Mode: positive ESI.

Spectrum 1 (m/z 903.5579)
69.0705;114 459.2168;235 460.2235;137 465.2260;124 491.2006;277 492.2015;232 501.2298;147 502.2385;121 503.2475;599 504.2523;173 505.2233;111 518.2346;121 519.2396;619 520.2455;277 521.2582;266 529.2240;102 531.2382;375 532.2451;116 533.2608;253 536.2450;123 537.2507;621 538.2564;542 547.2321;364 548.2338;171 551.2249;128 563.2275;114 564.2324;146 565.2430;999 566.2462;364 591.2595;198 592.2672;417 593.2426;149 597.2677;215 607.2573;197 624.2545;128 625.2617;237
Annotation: Best ion formula, uncertain: C55H73N4O7+. What was isolated is the M+2 isotope of that ion. Retention 588 s.

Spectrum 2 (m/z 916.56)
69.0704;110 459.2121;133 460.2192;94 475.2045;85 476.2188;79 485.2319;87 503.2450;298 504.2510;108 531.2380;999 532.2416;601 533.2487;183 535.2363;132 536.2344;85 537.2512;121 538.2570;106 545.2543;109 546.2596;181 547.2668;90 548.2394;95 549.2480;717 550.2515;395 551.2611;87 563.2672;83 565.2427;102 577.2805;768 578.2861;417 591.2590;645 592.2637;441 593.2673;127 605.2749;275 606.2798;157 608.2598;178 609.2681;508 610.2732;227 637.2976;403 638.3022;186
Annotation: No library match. Formula: undetermined. Small ions: 69.0704 C5H9+. Retention 588 s.

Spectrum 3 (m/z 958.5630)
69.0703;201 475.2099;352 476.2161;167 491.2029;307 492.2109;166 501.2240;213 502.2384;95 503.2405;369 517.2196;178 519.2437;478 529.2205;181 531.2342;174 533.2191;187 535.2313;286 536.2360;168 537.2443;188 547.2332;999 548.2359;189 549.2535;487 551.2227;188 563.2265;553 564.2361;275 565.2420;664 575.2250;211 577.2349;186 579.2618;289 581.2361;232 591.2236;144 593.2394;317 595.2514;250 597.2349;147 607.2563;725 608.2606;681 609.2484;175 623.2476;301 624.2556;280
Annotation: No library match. Formula: undetermined. Small ions: 69.0703 C5H9+. Retention 589 s.

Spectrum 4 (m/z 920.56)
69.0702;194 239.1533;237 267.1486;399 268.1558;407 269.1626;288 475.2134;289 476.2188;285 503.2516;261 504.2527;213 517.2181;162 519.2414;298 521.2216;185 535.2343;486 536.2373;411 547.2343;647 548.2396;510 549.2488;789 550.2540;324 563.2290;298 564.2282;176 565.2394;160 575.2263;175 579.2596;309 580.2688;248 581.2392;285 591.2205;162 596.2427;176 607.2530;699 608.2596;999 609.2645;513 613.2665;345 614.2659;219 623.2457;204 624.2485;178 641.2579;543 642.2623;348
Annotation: Likely formula C55H74N4O8 ([M+H]+, ion C55H75N4O8+). What was isolated is the M+1 isotope of that ion. Retention 589 s.

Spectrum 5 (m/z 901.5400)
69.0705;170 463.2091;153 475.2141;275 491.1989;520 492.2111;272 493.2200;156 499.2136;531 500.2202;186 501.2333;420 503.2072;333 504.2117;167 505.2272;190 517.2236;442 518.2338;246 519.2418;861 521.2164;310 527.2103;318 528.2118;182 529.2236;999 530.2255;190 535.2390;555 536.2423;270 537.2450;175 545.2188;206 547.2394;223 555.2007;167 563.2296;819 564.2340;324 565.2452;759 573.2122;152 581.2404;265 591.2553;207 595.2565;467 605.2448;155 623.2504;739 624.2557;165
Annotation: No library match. Formula: undetermined. Small ions: 69.0705 C5H9+. Retention 590 s.

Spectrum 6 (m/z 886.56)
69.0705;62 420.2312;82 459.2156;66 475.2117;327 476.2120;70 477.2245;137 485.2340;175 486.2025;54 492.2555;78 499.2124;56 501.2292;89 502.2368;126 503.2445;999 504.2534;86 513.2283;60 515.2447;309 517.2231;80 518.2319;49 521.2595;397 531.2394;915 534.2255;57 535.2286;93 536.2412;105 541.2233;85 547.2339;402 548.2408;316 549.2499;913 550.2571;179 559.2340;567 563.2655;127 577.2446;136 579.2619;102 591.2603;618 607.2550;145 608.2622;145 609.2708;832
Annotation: Best ion formula, uncertain: C55H73N4O6+. What was isolated is the M+1 isotope of that ion. Retention 591 s.

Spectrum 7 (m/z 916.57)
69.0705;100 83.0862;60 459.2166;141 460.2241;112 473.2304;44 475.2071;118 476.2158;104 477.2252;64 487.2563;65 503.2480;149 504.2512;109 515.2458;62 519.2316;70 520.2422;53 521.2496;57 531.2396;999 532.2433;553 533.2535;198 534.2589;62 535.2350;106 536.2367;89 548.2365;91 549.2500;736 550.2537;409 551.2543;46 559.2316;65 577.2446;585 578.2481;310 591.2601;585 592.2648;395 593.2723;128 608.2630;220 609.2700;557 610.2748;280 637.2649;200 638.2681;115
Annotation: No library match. Formula: undetermined. Small ions: 83.0862 C6H11+, 69.0705 C5H9+. Retention 596 s.

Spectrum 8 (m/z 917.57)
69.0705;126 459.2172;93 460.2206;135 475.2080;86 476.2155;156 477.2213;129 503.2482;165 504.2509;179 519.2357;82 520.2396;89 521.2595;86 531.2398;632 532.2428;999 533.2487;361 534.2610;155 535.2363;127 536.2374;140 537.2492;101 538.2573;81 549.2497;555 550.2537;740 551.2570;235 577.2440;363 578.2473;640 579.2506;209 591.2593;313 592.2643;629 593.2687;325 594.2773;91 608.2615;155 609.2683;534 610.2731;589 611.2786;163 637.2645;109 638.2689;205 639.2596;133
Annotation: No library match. Formula: undetermined. Small ions: 69.0705 C5H9+. Retention 598 s.

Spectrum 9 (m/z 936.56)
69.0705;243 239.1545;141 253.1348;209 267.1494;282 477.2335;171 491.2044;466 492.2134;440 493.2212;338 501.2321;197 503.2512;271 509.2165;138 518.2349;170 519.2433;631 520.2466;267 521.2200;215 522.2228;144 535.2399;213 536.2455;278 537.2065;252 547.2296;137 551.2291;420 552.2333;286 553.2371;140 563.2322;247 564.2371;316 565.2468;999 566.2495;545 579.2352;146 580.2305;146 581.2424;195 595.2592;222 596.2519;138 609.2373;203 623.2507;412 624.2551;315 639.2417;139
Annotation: Best ion formula, uncertain: C55H75N4O9+. What was isolated is the M+1 isotope of that ion. Retention 601 s.

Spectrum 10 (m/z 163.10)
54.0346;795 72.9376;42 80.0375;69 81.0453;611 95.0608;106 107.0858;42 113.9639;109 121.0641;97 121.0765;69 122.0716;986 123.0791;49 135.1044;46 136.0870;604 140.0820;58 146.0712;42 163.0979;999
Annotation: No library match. Formula: undetermined. Small ions: 121.0765 C7H9N2+, 95.0608 C5H7N2+, 81.0453 C4H5N2+, 54.0346 C3H4N+. Retention 606 s.

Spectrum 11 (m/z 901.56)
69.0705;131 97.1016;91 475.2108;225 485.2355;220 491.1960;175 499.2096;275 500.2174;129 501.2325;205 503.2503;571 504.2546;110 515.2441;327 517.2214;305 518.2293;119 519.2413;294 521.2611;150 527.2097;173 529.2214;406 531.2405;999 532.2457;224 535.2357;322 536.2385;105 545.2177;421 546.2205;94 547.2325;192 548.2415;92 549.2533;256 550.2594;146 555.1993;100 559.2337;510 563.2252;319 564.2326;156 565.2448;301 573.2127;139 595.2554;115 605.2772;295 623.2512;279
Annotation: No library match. Formula: undetermined. Small ions: 97.1016 C7H13+, 69.0705 C5H9+. Retention 606 s.

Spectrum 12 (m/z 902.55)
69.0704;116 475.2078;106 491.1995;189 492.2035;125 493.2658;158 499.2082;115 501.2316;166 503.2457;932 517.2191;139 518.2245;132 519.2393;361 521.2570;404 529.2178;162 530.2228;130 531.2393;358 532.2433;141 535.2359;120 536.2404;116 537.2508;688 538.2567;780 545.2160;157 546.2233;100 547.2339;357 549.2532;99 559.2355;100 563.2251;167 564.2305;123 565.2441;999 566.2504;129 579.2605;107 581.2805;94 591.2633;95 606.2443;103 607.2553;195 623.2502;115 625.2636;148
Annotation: Best ion formula, uncertain: C55H73N4O7+. What was isolated is the M+1 isotope of that ion. Retention 608 s.

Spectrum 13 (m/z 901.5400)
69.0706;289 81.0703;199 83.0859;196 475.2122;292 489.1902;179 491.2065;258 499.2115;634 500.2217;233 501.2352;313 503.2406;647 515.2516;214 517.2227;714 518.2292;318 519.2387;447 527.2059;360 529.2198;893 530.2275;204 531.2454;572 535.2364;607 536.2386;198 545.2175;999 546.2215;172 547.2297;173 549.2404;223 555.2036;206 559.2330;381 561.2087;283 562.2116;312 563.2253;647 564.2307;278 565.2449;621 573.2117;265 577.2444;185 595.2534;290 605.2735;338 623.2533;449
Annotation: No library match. Formula: undetermined. Small ions: 83.0859 C6H11+, 81.0703 C6H9+, 69.0706 C5H9+. Retention 611 s.

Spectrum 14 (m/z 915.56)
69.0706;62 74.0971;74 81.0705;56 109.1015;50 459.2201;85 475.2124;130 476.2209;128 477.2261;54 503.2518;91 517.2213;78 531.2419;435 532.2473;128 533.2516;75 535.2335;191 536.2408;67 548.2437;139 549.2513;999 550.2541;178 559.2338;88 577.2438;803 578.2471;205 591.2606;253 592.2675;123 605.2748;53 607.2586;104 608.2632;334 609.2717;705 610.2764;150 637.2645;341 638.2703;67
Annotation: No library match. Formula: undetermined. Small ions: 109.1015 C8H13+, 81.0705 C6H9+, 74.0971 C4H12N+, 69.0706 C5H9+. Retention 613 s.

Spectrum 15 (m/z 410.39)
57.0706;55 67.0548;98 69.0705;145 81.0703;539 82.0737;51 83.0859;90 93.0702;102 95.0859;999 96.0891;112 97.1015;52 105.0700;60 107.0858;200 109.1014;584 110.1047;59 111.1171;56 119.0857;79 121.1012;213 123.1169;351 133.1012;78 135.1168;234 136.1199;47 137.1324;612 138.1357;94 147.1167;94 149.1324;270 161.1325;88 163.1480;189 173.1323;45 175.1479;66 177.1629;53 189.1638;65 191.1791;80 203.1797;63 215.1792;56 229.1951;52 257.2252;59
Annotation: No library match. Formula: undetermined. Small ions: 137.1324 C10H17+, 119.0857 C9H11+, 111.1171 C8H15+, 109.1014 C8H13+, 107.0858 C8H11+, 105.0700 C8H9+, 97.1015 C7H13+, 95.0859 C7H11+, 93.0702 C7H9+, 83.0859 C6H11+, 81.0703 C6H9+, 69.0705 C5H9+, 67.0548 C5H7+, 57.0706 C4H9+. Retention 614 s.

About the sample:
Organism: Euphorbiaceae
Acquired on: Q-Exactive Plus
Preparation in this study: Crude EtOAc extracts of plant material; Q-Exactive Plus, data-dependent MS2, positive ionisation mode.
Setting: New Caledonia
Extract: ethyl acetate
Method: Q-Exactive Plus, ddMS2, positive mode
Material: plant crude extract
Study: New Caledonian Euphorbiaceae part1
